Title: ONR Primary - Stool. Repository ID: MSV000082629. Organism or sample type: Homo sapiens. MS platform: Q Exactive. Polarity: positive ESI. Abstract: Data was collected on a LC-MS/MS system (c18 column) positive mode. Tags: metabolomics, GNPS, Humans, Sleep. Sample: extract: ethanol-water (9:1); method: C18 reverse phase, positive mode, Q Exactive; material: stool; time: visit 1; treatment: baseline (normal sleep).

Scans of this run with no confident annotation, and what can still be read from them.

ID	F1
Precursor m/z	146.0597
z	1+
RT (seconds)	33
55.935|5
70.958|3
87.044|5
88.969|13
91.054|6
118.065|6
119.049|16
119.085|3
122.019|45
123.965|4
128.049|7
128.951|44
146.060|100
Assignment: Composition C9H8NO+; not identified further.

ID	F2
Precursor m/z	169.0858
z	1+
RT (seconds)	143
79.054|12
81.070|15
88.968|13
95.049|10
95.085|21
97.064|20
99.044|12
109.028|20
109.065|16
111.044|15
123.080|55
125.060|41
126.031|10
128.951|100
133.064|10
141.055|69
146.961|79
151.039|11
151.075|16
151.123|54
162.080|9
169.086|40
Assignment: Composition C9H13O3+; not identified further.
Peaks:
  m/z 79.054 C6H7+ loss of C3H6O3
  m/z 81.070 C6H9+ loss of C3H4O3
  m/z 95.049 C6H7O+ loss of C3H6O2
  m/z 95.085 C7H11+ loss of C2H2O3
  m/z 97.064 C6H9O+ loss of C3H4O2
  m/z 99.044 C5H7O2+ loss of C4H6O
  m/z 109.028 C6H5O2+ loss of C3H8O
  m/z 109.065 C7H9O+ loss of C2H4O2
  m/z 111.044 C6H7O2+ loss of C3H6O
  m/z 123.080 C8H11O+ loss of CH2O2
  m/z 125.060 C7H9O2+ loss of C2H4O
  m/z 133.064 C9H9O+ loss of 2 H2O
  m/z 141.055 C7H9O3+ loss of C2H4
  m/z 151.075 C9H11O2+ loss of H2O
  m/z 169.086 C9H13O3+ (precursor)

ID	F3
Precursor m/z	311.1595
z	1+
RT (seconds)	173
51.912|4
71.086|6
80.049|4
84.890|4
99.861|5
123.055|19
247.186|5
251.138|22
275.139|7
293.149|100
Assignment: Tentative formulas, best first: C15H23N2O5+, score 0.94. The first would be C15H22N2O5 as [M+H]+. If C15H23N2O5+: assigned ions: 293.149 C15H21N2O4+, 275.139 C15H19N2O3+, 251.138 C13H19N2O3+, 123.055 C6H7N2O+, 80.049 C5H6N+, 71.086 C5H11+. Precursor loses H2O to 293.149, C2H4O2 to 251.138.

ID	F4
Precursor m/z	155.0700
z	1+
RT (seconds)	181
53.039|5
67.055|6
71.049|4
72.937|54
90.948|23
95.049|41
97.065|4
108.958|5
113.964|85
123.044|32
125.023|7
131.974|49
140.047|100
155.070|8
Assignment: Likely formula C8H10O3 ([M+H]+, ion C8H11O3+). Some main peaks are unassigned, so the spectrum may be mixed.

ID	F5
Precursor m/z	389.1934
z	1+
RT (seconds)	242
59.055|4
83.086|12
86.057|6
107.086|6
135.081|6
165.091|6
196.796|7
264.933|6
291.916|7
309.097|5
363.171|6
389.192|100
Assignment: Composition C20H30NaO6+; not identified further. This ion alone may not settle the call.

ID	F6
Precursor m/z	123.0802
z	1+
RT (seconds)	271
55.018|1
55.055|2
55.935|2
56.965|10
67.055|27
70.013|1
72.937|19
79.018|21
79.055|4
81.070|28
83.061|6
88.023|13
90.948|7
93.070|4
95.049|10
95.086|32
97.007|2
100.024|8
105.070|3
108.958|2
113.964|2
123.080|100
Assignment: Likely formula C8H10O ([M+H]+, ion C8H11O+).
Peaks:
  m/z 55.055 C4H7+ loss of C4H4O
  m/z 67.055 C5H7+ loss of C3H4O
  m/z 79.018 C5H3O+ loss of C3H8
  m/z 79.055 C6H7+ loss of C2H4O
  m/z 81.070 C6H9+ loss of C2H2O
  m/z 93.070 C7H9+ loss of CH2O
  m/z 95.049 C6H7O+ loss of C2H4
  m/z 95.086 C7H11+ loss of CO
  m/z 105.070 C8H9+ loss of H2O
  m/z 123.080 C8H11O+ (precursor)

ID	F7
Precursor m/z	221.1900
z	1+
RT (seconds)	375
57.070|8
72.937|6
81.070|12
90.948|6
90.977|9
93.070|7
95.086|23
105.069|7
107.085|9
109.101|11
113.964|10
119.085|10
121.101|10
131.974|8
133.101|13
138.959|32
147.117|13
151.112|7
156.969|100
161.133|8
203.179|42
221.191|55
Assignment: Likely formula C15H24O ([M+H]+, ion C15H25O+).

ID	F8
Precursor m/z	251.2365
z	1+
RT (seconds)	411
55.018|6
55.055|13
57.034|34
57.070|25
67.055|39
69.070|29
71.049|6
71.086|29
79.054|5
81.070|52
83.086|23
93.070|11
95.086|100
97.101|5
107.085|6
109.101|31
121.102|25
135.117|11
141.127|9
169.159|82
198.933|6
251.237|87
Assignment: Likely formula C17H30O ([M+H]+, ion C17H31O+). Likely class: Organooxygen compounds.
Ranked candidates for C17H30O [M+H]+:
  CCCCCCCCC(=O)C=CC1CCCCC1 (in silico), p=0.11
  other, p=0.89
Peaks:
  m/z 55.018 C3H3O+ loss of C14H28
  m/z 55.055 C4H7+ loss of C13H24O
  m/z 57.034 C3H5O+ loss of C14H26
  m/z 57.070 C4H9+ loss of C13H22O
  m/z 67.055 C5H7+ loss of C12H24O
  m/z 69.070 C5H9+ loss of C12H22O
  m/z 71.049 C4H7O+ loss of C13H24
  m/z 71.086 C5H11+ loss of C12H20O
  m/z 79.054 C6H7+ loss of C11H24O
  m/z 81.070 C6H9+ loss of C11H22O
  m/z 83.086 C6H11+ loss of C11H20O
  m/z 93.070 C7H9+ loss of C10H22O
  m/z 95.086 C7H11+ loss of C10H20O
  m/z 97.101 C7H13+ loss of C10H18O
  m/z 107.085 C8H11+ loss of C9H20O
  m/z 109.101 C8H13+ loss of C9H18O
  m/z 121.102 C9H13+ loss of C8H18O
  m/z 135.117 C10H15+ loss of C7H16O
  m/z 141.127 C9H17O+ loss of C8H14
  m/z 169.159 C11H21O+ loss of C6H10
  m/z 251.237 C17H31O+ (precursor)
